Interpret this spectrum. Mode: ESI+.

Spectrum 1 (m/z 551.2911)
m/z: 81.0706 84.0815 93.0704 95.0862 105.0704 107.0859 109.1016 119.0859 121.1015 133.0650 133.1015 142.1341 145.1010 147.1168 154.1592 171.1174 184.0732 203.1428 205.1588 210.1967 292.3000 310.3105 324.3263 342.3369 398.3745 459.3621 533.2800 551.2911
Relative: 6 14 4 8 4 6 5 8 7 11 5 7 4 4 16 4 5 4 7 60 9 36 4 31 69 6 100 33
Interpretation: Tentatively O=C1N(Cc2cccc(CO)c2)C(CCc2ccccc2)C(O)C(Cc2ccccc2)N1Cc1cccc(CO)c1 (C35H38N2O4, [M+H]+). Retention time: 785 s.

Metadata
Source given for the study: environmental samples
MS platform: Q Exactive
Preparation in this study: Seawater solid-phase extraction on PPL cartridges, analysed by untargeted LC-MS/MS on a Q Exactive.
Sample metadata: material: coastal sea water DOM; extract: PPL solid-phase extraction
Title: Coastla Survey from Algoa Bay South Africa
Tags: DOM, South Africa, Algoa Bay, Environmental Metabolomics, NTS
